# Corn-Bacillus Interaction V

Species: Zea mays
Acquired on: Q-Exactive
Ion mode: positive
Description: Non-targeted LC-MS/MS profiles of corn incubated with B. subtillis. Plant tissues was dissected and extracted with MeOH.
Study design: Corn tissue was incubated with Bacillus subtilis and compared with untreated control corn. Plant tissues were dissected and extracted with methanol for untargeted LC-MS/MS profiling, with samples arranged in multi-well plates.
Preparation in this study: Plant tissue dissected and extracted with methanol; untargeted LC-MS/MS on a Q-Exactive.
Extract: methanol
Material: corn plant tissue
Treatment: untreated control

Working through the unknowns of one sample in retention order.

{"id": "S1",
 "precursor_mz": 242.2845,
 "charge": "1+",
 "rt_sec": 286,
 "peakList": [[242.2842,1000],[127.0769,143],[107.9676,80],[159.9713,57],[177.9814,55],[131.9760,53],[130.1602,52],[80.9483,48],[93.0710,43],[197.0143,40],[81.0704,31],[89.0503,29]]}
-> Ion formula probably C16H36N+.

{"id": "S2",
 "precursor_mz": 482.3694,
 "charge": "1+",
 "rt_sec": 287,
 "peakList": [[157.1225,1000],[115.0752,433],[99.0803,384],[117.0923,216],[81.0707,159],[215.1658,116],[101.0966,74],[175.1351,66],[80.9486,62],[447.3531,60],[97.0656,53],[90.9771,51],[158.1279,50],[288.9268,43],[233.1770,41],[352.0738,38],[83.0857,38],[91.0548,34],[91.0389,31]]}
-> C24H52NO8+; most likely C24H48O8 as [M+NH4]+. No structure assigned. Class: Organooxygen compounds. Estimated probability 0.85.
Peaks: 215.1658 C15H21N+• | 157.1225 C9H17O2+ | 115.0752 C6H11O2+ | 101.0966 C6H13O+ | 99.0803 C6H11O+ | 97.0656 C6H9O+ | 81.0707 C6H9+
Chance of each structure for C24H48O8 [M+NH4]+: C=CCOCC(C)OCC(C)OCC(C)OCC(C)OCC(C)OCC(C)OCC(C)O (in silico), p=0.18 | C=CCOC(C)COC(C)COC(C)COC(C)COC(C)COC(C)COC(C)CO (in silico), p=0.03 | not listed, p=0.79

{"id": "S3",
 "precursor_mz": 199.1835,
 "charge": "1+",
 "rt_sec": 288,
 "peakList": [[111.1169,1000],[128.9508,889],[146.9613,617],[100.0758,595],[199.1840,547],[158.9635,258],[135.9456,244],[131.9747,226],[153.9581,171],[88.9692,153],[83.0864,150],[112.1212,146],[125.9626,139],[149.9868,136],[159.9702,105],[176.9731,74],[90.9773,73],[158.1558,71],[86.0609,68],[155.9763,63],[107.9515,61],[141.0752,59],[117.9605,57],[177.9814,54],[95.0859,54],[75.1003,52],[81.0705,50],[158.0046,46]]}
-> No annotation.

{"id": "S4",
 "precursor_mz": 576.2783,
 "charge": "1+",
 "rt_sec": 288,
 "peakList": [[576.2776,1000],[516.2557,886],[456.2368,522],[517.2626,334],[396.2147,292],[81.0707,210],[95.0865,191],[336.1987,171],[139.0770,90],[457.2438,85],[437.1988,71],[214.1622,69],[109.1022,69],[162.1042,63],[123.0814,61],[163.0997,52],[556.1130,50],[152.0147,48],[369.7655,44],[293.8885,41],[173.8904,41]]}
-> Neutral losses: C2H4O2 to 516.2557, C6H12O6 to 396.2147. By mass alone: 123.0814 C8H11O+, 109.1022 C8H13+, 95.0865 C7H11+, 81.0707 C6H9+.

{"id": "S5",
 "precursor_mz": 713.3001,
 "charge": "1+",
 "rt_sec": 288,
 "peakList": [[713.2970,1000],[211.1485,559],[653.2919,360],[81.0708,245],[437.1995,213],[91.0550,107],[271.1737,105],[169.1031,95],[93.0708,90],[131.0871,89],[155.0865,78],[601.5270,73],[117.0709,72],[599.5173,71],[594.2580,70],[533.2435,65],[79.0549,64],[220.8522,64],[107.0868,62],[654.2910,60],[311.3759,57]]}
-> By mass alone: 155.0865 C12H11+, 117.0709 C9H9+, 93.0708 C7H9+, 91.0550 C7H7+, 81.0708 C6H9+, 79.0549 C6H7+. Possible markers: 91.0550 (benzyl or tropylium).

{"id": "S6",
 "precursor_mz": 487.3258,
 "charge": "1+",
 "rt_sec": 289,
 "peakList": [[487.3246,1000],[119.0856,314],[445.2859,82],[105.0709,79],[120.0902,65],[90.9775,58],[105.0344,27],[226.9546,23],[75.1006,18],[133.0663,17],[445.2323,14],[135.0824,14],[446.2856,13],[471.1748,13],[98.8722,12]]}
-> C24H48NaO8+; most likely C24H48O8 as [M+Na]+. No structure assigned. Class: Organooxygen compounds. Another ion of the same compound would help confirm this. Estimated probability 0.79.
Peaks: 487.3246 C24H48NaO8+ (precursor) | 119.0856 C9H11+ | 105.0709 C8H9+ | 105.0344 C7H5O+

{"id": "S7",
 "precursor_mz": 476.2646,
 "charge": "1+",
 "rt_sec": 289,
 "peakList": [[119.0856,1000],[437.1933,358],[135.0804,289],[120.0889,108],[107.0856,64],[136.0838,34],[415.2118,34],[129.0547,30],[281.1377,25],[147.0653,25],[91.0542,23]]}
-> By mass alone: 119.0856 C9H11+, 107.0856 C8H11+.

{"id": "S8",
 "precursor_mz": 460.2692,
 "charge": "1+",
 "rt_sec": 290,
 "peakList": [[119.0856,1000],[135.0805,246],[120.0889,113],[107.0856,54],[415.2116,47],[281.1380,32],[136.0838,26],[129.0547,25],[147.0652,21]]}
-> Ion formula probably C26H38NO6+. A better scan would help confirm this. Estimated probability 0.70.
Peaks: 415.2116 C24H31O6+ | 135.0805 C9H11O+ | 119.0856 C9H11+ | 107.0856 C8H11+

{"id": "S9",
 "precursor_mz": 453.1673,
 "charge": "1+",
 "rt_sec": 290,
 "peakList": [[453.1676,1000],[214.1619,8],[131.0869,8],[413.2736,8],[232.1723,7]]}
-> Ion formula probably C24H30KO6+. A better scan would help confirm this.

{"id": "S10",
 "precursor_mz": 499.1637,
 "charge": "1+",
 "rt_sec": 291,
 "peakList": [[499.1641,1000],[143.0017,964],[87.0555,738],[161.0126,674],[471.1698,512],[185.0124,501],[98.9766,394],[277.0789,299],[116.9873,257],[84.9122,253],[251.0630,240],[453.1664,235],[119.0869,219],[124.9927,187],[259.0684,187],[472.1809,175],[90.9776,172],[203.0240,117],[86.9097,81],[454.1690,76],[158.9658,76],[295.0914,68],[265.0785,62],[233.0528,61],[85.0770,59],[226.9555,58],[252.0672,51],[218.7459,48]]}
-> Neutral losses: CO to 471.1698. By mass alone: 87.0555 C3H7N2O+, 85.0770 C4H9N2+.

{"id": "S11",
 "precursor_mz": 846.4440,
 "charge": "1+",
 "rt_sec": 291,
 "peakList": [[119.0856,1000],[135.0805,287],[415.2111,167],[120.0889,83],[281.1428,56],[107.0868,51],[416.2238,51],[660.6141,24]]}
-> Ion formula probably C48H64NO12+. Another ion of the same compound would help confirm this. Estimated probability 0.70.
Peaks: 416.2238 C27H30NO3+ | 415.2111 C24H31O6+ | 135.0805 C9H11O+ | 119.0856 C9H11+

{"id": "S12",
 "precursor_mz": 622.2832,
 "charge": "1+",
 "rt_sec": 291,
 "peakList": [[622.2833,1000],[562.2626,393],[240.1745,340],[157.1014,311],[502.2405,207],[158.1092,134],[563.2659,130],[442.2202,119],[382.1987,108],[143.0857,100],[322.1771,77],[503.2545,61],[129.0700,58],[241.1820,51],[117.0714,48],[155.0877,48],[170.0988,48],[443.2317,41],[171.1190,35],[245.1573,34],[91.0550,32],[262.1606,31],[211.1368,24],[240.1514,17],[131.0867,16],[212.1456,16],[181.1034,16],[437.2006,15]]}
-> Neutral losses: C2H4O2 to 562.2626, C6H12O6 to 442.2202. By mass alone: 157.1014 C12H13+, 143.0857 C11H11+, 129.0700 C10H9+, 91.0550 C7H7+.

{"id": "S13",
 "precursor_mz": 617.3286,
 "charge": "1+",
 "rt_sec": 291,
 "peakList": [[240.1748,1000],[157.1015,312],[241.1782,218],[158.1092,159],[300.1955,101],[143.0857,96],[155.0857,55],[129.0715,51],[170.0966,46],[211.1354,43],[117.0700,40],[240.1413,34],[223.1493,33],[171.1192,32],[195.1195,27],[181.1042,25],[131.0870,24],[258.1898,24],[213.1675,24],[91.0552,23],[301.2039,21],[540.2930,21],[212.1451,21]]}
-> By mass alone: 157.1015 C12H13+, 155.0857 C12H11+, 143.0857 C11H11+.

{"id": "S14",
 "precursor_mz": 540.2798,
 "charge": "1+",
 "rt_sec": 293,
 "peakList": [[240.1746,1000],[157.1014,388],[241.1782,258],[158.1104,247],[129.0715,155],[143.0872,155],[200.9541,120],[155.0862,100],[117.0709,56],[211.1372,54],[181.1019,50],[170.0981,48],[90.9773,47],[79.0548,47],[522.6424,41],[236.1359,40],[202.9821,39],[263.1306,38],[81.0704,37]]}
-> By mass alone: 157.1014 C12H13+, 155.0862 C12H11+, 117.0709 C9H9+.

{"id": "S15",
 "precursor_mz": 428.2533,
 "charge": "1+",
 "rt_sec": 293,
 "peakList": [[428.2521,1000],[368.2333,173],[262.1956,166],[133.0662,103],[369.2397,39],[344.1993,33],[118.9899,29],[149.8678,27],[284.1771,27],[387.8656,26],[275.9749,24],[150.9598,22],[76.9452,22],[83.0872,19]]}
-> Ion formula C22H35N3NaO4+; adduct and structure open. Another ion of the same compound would help confirm this.

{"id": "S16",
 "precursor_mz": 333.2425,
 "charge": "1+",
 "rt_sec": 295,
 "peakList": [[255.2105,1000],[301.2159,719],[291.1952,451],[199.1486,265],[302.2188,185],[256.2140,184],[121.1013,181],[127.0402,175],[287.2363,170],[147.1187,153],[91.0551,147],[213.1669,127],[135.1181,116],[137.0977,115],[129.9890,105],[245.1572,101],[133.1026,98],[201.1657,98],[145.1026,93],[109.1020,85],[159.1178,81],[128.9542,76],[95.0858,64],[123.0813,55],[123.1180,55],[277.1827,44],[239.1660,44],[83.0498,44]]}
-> C21H33O3+; most likely C21H32O3 as [M+H]+. No structure assigned. Class: Prenol lipids. Estimated probability 0.83.
Peaks: 301.2159 C20H29O2+ | 291.1952 C18H27O3+ | 287.2363 C20H31O+ | 255.2105 C19H27+ | 199.1486 C15H19+ | 159.1178 C12H15+ | 123.0813 C8H11O+ | 121.1013 C9H13+ | 109.1020 C8H13+ | 95.0858 C7H11+ | 91.0551 C7H7+ | 83.0498 C5H7O+
Chance of each structure for C21H32O3 [M+H]+: C=C1CC23CCC4C(C)(C(=O)O)CCCC4(C)C2CCC1(OC)C3, p=0.17 | COC(C)(C)C1=CC2=CCC3C(C)(C(=O)O)CCCC3(C)C2CC1, p=0.03 | not listed, p=0.80

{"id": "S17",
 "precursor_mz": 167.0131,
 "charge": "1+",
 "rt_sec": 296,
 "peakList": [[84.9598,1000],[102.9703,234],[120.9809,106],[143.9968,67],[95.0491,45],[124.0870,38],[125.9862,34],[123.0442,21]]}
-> Reads as inorganic or metal-containing ion. Estimated probability 0.80.

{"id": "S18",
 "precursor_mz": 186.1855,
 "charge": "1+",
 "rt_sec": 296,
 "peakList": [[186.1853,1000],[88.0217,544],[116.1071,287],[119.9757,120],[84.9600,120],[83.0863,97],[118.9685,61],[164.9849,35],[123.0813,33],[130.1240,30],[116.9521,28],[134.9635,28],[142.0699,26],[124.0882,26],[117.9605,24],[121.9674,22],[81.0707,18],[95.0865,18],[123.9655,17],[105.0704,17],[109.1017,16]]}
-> C11H24NO+; most likely C11H23NO as [M+H]+. No structure assigned.

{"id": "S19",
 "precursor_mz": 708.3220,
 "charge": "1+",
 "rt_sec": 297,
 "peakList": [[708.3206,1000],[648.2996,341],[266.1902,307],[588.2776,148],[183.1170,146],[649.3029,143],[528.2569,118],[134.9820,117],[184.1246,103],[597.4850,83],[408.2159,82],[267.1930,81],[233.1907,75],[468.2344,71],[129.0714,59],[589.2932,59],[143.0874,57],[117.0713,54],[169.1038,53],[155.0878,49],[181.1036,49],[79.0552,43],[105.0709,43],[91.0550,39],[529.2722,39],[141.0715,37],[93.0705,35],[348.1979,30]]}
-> Neutral losses: C2H4O2 to 648.2996, C6H12O6 to 528.2569. By mass alone: 105.0709 C8H9+, 93.0705 C7H9+, 91.0550 C7H7+, 79.0552 C6H7+.
